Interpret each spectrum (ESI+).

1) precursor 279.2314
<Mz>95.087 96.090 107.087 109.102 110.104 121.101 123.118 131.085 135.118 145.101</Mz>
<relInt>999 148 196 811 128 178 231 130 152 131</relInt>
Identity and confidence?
Ion formula C18H31O2+; adduct and structure open. (p = 1.00). Elutes at 423 s.
Peak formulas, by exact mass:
107.087: C8H11+
109.102: C8H13+
121.101: C9H13+
123.118: C9H15+
131.085: C10H11+
135.118: C10H15+
145.101: C11H13+

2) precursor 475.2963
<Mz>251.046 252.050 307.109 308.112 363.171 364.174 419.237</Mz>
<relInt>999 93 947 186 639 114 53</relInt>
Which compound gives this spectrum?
Likely formula C28H43O4P ([M+H]+, ion C28H44O4P+). Likely class: Organic phosphoric acids and derivatives. (p = 0.89). Elutes at 426 s.
Peak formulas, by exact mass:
251.046: C12H12O4P+
307.109: C16H20O4P+
363.171: C20H28O4P+
419.237: C24H36O4P+
Structure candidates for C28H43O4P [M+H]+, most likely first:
bis(2,4-ditert-butylphenyl) hydrogen phosphate, CC(C)(C)c1ccc(OP(=O)(O)Oc2ccc(C(C)(C)C)cc2C(C)(C)C)c(C(C)(C)C)c1, p=0.30
bis(2,6-ditert-butylphenyl) hydrogen phosphate, CC(C)(C)c1cccc(C(C)(C)C)c1OP(=O)(O)Oc1c(C(C)(C)C)cccc1C(C)(C)C, p=0.07
CC(C)(C)CC(C)(C)c1ccc(OP(=O)(O)Oc2ccc(C(C)(C)CC(C)(C)C)cc2)cc1, p=0.04
bis(3,5-ditert-butylphenyl) hydrogen phosphate, CC(C)(C)c1cc(OP(=O)(O)Oc2cc(C(C)(C)C)cc(C(C)(C)C)c2)cc(C(C)(C)C)c1, p=0.03
not listed, p=0.56

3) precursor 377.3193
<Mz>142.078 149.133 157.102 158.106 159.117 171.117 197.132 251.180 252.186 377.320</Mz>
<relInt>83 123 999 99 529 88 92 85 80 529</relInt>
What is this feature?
Tentative composition C28H41+. (p = 0.75). Elutes at 430 s.
Peak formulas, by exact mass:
149.133: C11H17+
157.102: C12H13+
159.117: C12H15+
171.117: C13H15+
251.180: C19H23+
377.320: C28H41+ precursor

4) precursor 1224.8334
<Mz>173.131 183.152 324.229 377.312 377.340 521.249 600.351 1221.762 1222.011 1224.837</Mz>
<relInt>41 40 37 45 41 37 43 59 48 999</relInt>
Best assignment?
Tentative composition C62H111N11NaO12+. This scan alone may not settle the call. (p = 0.88). Elutes at 431 s.

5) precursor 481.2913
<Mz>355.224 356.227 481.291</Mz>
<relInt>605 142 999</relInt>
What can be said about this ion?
Likely formula C28H42O5 ([M+Na]+, ion C28H42NaO5+). (p = 0.79). Elutes at 438 s.
Peak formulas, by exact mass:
355.224: C21H32NaO3+
481.291: C28H42NaO5+ precursor
Structure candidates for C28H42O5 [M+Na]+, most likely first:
Chaxine B, CC(C)C(C)C=CC(C)C1CCC2C(=CC(=O)OC3(C)CCC(O)CC3=O)C(=O)CCC21C, p=0.30
CC(C)C(C)C=CC(C)C1CCC2C(=CC(=O)OC3CCC(C)(O)C(=O)C3)C(=O)CCC21C, p=0.03
not listed, p=0.67

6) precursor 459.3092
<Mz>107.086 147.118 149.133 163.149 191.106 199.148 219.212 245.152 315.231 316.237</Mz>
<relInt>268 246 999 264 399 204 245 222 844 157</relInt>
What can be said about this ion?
Likely formula C28H42O5 ([M+H]+, ion C28H43O5+). (p = 0.84). Elutes at 439 s.
Peak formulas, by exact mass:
107.086: C8H11+
149.133: C11H17+
163.149: C12H19+
191.106: C12H15O2+
199.148: C15H19+
219.212: C16H27+
315.231: C21H31O2+
Structure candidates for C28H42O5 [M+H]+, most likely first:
Chaxine B, CC(C)C(C)C=CC(C)C1CCC2C(=CC(=O)OC3(C)CCC(O)CC3=O)C(=O)CCC21C, p=0.19
not listed, p=0.81

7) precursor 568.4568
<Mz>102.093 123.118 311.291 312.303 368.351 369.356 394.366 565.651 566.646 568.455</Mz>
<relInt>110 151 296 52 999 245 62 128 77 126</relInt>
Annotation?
Ion formula C33H62NO6+; adduct and structure open. This scan alone may not settle the call. Elutes at 441 s.

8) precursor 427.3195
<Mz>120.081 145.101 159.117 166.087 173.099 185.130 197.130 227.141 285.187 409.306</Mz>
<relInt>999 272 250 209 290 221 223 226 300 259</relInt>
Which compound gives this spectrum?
Low-mass fragments fit 159.117 C12H15+, 145.101 C11H13+, 120.081 C8H10N+. Often a marker: 120.081 (phenylalanine immonium); isomers are possible. No formula scored well. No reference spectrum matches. Elutes at 442 s.

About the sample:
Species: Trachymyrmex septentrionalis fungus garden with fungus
Mass spectrometer: maXis
Sample metadata: strain: JKS1884; method: C18 reverse phase, ESI positive, maXis Q-TOF; extract: dichloromethane-methanol 2:1; material: fungus garden
Data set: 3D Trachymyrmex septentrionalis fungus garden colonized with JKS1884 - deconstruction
